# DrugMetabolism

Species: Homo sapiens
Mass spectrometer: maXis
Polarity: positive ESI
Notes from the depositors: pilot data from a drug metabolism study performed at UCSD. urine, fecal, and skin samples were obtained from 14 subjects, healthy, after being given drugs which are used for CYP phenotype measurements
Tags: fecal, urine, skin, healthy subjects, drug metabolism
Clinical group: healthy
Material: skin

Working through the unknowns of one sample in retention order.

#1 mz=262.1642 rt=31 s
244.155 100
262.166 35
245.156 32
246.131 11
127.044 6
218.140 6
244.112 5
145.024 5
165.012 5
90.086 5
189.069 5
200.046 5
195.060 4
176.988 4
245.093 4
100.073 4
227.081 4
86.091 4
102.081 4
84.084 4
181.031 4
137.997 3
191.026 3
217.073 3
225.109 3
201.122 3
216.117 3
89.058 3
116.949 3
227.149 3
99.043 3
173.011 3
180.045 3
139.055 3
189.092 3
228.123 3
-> Tentatively the lipid CAR 5:0;O (C12H23NO5, [M+H]+). A better scan would help confirm this.
Peak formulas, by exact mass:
- 262.166 precursor
- 246.131 C11H20NO5+ (CH4 lost)
- 244.155 C12H22NO4+ (H2O lost)
- 218.140 C10H20NO4+ (C2H4O lost)

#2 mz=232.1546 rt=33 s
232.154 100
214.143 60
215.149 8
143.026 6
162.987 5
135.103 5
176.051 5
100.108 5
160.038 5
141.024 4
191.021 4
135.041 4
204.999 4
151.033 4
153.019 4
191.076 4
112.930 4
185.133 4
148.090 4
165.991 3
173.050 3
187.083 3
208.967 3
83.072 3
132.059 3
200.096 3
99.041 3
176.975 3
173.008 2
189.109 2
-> Ion formula probably C11H22NO4+.
Peak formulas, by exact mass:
- 232.154 precursor
- 214.143 C11H20NO3+ (H2O lost)

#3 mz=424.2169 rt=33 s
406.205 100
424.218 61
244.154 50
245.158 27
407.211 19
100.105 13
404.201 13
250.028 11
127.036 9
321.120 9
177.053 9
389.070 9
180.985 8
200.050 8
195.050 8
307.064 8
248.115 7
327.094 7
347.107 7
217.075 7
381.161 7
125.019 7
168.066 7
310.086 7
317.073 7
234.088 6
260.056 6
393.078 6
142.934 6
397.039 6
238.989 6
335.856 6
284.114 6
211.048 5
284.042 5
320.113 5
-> Neutral losses: H2O to 406.205, C6H12O6 to 244.154.

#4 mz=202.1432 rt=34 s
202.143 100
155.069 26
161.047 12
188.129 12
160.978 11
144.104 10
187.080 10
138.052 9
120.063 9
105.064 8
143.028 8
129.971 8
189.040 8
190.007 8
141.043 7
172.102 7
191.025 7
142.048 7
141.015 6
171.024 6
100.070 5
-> Ion formula probably C10H20NO3+. A better scan would help confirm this.

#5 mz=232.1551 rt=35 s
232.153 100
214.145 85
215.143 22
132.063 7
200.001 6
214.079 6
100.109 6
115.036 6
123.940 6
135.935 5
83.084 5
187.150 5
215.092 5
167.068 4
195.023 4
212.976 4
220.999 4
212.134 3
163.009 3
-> Ion formula probably C11H22NO4+. A better scan would help confirm this.
Peak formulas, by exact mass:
- 232.153 precursor
- 214.145 C11H20NO3+ (H2O lost)
- 83.084 C6H11+

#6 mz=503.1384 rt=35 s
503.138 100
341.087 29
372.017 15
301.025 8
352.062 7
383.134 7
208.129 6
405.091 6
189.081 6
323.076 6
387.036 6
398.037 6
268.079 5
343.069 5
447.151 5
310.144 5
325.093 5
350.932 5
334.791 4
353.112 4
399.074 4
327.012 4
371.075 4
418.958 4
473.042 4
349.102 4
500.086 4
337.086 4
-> Neutral losses: C6H10O5 to 341.087, C6H12O6 to 323.076.

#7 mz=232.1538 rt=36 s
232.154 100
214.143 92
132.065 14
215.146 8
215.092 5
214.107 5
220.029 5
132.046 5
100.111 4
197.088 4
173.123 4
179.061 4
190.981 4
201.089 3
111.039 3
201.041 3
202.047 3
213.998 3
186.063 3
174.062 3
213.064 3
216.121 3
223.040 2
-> Ion formula probably C11H22NO4+.
Peak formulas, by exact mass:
- 232.154 precursor
- 214.143 C11H20NO3+ (H2O lost)
- 132.065 C5H10NO3+
- 100.111 C6H14N+

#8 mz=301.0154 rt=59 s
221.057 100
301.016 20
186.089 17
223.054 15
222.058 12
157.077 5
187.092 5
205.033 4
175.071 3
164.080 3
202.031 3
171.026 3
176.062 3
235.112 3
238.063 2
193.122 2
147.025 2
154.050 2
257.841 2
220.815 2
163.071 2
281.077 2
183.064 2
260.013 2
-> Tentative formulas, best first: C10H10ClN4O3S+ (62% of fragment height). Neutral losses: SO3 to 221.057.

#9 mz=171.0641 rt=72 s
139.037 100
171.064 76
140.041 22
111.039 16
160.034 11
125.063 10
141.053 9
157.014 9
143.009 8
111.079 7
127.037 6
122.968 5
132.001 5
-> Ion formula C8H11O4+; adduct and structure open. A better scan would help confirm this. Some main peaks are unassigned, so the spectrum may be mixed.

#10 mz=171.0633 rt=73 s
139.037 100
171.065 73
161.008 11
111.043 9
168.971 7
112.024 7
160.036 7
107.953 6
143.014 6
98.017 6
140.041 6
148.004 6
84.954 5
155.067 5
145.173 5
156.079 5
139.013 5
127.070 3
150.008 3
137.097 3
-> Ion C8H11O4+, likely [M+H]+ of C8H10O4; structure open. A better scan would help confirm this.
Peak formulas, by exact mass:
- 171.065 precursor
- 139.037 C7H7O3+ (CH4O lost)
- 111.043 C6H7O2+ (C2H4O2 lost)

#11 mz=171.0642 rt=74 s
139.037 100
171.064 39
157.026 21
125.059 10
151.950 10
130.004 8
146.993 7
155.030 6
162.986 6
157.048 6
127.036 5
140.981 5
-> Ion formula probably C8H11O4+.
Peak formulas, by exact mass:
- 171.064 precursor
- 157.048 C7H9O4+ (CH2 lost)
- 139.037 C7H7O3+ (CH4O lost)
- 125.059 C7H9O2+ (CH2O2 lost)

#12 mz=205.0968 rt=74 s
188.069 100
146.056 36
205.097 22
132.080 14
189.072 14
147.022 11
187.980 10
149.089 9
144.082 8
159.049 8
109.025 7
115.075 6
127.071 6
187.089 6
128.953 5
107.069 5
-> Ion C11H13N2O2+, likely [M+H]+ of C11H12N2O2; structure open. A better scan would help confirm this.
Chance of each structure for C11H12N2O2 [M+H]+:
- Tryptophan, NC(Cc1c[nH]c2ccccc12)C(=O)O, p=37%
- 2-(1H-indol-3-ylmethylamino)acetic acid, O=C(O)CNCc1c[nH]c2ccccc12, p=18%
- other, p=45%
Peak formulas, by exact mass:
- 205.097 precursor
- 188.069 C11H10NO2+ (NH3 lost)
- 132.080 C9H10N+ (C2H3NO2 lost)

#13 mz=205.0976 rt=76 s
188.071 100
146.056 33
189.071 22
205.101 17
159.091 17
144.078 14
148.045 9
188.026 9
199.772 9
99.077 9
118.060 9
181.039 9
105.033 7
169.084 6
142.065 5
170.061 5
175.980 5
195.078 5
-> [M+H]+ of C11H12N2O2, probably Tryptophan, NC(Cc1c[nH]c2ccccc12)C(=O)O. A better scan would help confirm this.
Chance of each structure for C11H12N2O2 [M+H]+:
- Tryptophan, NC(Cc1c[nH]c2ccccc12)C(=O)O, p=87%
- other, p=13%
Peak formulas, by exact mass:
- 188.071 C11H10NO2+ (NH3 lost)
- 170.061 C11H8NO+ (H2O + NH3 lost)
- 159.091 C10H11N2+ tryptophan immonium
- 142.065 C10H8N+ (CH5NO2 lost)
- 105.033 C7H5O+

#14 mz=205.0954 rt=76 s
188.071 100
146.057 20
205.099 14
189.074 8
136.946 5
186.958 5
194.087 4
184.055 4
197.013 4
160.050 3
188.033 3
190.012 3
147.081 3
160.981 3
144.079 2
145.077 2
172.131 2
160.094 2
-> Tentatively Tryptophan, NC(Cc1c[nH]c2ccccc12)C(=O)O or a related isomer (C11H12N2O2, [M+H]+). A better scan would help confirm this.
Chance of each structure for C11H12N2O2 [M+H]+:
- Tryptophan, NC(Cc1c[nH]c2ccccc12)C(=O)O, p=41%
- 2-(1H-indol-3-ylmethylamino)acetic acid, O=C(O)CNCc1c[nH]c2ccccc12, p=9%
- other, p=50%
Peak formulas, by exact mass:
- 188.071 C11H10NO2+ (NH3 lost)

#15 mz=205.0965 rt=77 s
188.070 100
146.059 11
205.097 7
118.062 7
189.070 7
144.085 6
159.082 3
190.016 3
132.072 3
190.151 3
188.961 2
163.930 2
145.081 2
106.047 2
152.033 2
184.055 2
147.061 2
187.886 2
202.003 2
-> [M+H]+ of C11H12N2O2, probably Tryptophan, NC(Cc1c[nH]c2ccccc12)C(=O)O. A better scan would help confirm this.
Chance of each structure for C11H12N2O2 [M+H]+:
- Tryptophan, NC(Cc1c[nH]c2ccccc12)C(=O)O, p=72%
- other, p=28%
Peak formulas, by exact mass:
- 205.097 precursor
- 188.070 C11H10NO2+ (NH3 lost)
- 146.059 C9H8NO+ (C2H5NO lost)

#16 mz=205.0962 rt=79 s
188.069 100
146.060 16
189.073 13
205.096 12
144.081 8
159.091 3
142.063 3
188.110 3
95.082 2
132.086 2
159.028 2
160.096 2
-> [M+H]+ of C11H12N2O2, probably Tryptophan, NC(Cc1c[nH]c2ccccc12)C(=O)O.
Chance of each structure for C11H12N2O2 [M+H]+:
- Tryptophan, NC(Cc1c[nH]c2ccccc12)C(=O)O, p=82%
- other, p=18%
Peak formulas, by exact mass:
- 205.096 precursor
- 188.069 C11H10NO2+ (NH3 lost)
- 146.060 C9H8NO+ (C2H5NO lost)
- 144.081 C10H10N+ (CH3NO2 lost)
